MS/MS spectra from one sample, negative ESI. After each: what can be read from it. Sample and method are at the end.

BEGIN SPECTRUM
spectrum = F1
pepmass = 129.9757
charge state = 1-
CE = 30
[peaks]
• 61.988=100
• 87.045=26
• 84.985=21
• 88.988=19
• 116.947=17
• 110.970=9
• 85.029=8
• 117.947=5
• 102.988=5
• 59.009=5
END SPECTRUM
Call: Likely inorganic or metal-containing ion. RT 330 s.

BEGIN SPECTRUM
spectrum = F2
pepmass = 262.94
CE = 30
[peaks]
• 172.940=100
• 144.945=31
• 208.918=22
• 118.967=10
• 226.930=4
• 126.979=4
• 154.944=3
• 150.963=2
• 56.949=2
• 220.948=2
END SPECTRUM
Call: Likely inorganic or metal-containing ion. RT 329 s.

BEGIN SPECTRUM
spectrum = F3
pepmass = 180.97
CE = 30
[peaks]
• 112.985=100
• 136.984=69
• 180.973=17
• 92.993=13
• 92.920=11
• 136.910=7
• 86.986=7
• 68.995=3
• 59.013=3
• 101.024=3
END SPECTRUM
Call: Likely inorganic or metal-containing ion. RT 342 s.

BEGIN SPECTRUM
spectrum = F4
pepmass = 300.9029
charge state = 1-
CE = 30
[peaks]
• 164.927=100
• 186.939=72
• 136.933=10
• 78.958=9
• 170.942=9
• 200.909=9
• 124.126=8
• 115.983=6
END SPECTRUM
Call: Likely inorganic or metal-containing ion. RT 333 s.

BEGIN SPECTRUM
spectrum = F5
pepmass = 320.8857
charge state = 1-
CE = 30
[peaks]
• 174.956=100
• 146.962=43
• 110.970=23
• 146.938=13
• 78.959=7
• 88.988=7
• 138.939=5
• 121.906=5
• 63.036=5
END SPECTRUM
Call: Likely inorganic or metal-containing ion. RT 355 s.

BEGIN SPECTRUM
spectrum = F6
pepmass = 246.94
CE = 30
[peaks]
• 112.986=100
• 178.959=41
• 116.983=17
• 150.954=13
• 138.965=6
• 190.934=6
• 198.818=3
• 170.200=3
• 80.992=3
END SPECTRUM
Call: Likely inorganic or metal-containing ion. RT 334 s.

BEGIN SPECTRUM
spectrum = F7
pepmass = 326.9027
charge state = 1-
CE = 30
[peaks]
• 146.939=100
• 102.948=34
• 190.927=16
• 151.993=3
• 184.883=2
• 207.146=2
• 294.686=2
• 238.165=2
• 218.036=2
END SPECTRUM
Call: Likely inorganic or metal-containing ion. RT 355 s.

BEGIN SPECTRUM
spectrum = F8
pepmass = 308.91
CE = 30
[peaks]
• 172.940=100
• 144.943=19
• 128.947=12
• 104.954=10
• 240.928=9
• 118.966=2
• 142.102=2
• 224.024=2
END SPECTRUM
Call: Likely inorganic or metal-containing ion. RT 340 s.

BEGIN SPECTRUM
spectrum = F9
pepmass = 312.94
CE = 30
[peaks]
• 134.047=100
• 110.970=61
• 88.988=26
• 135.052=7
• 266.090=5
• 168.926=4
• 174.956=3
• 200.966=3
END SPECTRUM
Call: Likely inorganic or metal-containing ion. RT 350 s.

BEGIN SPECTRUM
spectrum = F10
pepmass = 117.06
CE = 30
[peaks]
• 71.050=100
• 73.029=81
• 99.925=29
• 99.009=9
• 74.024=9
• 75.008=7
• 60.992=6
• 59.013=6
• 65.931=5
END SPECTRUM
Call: No formula scored well. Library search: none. RT 362 s.

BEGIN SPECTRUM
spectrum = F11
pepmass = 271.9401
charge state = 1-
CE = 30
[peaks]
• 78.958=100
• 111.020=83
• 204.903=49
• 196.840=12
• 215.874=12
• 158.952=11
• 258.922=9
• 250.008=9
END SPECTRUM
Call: Likely inorganic or metal-containing ion. RT 331 s.

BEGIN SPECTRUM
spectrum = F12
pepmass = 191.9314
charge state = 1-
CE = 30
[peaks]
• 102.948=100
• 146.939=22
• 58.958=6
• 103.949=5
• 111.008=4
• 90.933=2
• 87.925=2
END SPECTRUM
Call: Likely inorganic or metal-containing ion. RT 333 s.

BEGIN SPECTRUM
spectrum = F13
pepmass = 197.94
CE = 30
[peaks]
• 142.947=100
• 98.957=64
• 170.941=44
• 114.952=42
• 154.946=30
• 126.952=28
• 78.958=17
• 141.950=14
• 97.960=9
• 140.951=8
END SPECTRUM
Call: Likely inorganic or metal-containing ion. RT 343 s.

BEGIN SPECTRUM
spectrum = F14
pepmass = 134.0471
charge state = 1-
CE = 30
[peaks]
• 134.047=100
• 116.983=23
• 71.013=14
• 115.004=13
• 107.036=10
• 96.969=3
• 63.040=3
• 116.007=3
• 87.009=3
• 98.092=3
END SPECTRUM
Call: Low-mass fragments fit 107.036 C4H3N4-, 87.009 C3H3O3-. No formula scored well. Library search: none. RT 333 s.

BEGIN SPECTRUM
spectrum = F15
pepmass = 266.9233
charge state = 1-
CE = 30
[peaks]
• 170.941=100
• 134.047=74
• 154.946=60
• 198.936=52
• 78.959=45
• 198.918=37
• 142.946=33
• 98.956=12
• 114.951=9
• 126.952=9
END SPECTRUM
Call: Likely inorganic or metal-containing ion. RT 361 s.

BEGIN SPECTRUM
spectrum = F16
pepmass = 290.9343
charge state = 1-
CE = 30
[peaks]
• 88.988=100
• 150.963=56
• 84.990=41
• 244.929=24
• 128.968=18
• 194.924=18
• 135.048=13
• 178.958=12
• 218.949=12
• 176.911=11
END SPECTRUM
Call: Likely inorganic or metal-containing ion. RT 336 s.

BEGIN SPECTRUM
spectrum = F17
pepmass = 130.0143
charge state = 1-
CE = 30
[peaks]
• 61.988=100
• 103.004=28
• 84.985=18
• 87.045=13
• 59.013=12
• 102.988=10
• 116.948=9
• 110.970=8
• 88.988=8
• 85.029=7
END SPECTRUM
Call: Low-mass fragments fit 103.004 C3H3O4-. No formula scored well. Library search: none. RT 354 s.

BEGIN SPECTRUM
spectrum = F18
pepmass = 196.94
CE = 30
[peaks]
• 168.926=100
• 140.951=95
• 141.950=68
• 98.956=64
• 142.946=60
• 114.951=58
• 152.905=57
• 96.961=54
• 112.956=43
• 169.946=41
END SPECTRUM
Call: Likely inorganic or metal-containing ion. The spectrum may be mixed. RT 340 s.

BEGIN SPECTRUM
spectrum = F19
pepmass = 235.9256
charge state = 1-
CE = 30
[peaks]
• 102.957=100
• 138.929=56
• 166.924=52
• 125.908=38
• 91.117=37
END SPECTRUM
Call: Likely inorganic or metal-containing ion. RT 358 s.

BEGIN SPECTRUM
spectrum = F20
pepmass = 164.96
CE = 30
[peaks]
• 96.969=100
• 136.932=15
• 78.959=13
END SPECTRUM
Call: Likely inorganic or metal-containing ion. RT 357 s.

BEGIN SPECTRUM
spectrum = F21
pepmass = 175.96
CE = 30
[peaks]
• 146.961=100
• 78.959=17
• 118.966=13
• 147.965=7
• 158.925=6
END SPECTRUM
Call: Likely inorganic or metal-containing ion. RT 352 s.

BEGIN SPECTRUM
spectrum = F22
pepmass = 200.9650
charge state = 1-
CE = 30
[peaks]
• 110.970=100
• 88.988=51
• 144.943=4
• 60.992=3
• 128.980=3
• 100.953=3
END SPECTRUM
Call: Likely inorganic or metal-containing ion. RT 338 s.

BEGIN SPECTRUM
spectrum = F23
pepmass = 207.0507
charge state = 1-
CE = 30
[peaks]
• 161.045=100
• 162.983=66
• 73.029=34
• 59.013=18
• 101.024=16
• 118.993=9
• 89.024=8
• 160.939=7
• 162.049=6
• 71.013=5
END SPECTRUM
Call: Low-mass fragments fit 161.045 C6H9O5-, 101.024 C4H5O3-, 89.024 C3H5O3-, 73.029 C3H5O2-. Commonly read as 161.045 (hexose fragment), though other structures fit. No formula scored well. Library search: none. RT 343 s.

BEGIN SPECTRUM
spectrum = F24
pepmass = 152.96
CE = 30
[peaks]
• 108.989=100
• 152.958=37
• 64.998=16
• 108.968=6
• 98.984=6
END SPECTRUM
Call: No formula scored well. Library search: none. The spectrum may be mixed. RT 331 s.

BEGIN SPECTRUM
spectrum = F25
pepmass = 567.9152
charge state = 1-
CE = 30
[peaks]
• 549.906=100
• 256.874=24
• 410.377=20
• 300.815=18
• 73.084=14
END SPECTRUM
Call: Likely inorganic or metal-containing ion. RT 358 s.

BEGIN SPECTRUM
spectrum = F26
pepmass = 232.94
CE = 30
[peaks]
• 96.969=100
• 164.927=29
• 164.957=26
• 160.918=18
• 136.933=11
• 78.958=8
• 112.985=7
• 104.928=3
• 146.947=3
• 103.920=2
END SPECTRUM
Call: Likely inorganic or metal-containing ion. RT 360 s.

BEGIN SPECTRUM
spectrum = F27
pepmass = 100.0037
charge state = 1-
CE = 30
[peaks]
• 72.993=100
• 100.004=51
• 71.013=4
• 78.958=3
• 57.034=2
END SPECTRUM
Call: Low-mass fragments fit 72.993 C2HO3-. No formula scored well. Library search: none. RT 355 s.

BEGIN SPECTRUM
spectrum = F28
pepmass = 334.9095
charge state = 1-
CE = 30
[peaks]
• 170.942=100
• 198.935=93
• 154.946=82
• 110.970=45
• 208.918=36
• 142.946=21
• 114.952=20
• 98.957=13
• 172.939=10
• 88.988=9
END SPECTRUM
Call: Likely inorganic or metal-containing ion. RT 339 s.

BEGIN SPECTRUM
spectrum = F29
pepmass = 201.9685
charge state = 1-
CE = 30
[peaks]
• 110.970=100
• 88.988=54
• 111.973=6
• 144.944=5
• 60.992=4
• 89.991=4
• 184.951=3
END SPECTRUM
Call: Likely inorganic or metal-containing ion. RT 339 s.

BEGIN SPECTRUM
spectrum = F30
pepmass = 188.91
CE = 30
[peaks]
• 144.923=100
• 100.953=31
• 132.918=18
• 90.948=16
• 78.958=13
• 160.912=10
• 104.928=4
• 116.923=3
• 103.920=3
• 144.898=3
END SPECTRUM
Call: Likely inorganic or metal-containing ion. RT 329 s.

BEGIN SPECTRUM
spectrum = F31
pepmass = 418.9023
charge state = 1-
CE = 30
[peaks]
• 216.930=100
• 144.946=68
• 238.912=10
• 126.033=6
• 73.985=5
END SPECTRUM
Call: Likely inorganic or metal-containing ion. RT 339 s.

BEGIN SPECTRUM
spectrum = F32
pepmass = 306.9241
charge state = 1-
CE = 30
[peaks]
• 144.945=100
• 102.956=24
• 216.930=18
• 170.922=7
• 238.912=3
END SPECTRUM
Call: Likely inorganic or metal-containing ion. RT 329 s.

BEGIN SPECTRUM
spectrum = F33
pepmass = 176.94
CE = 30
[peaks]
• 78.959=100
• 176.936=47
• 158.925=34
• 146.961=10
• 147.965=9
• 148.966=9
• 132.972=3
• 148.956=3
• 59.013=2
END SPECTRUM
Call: Likely inorganic or metal-containing ion. RT 339 s.

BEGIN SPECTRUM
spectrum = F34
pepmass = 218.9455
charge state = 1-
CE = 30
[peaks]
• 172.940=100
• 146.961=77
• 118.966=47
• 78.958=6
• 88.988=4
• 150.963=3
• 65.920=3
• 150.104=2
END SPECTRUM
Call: Likely inorganic or metal-containing ion. RT 344 s.

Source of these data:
Organism or sample type: Zea mays
Mass spectrometer: Thermo Q Exactive Orbitrap
This injection: material: Maize kernel; method: negative mode; time: 16 days after pollination; treatment: control temperature (normal day / normal night); chromatography: Reversed phase; ACE Excel 2 C18-PFP (100 x 2.1mm, 2um)
Study: 2014 Biotron Experiment Metabolites
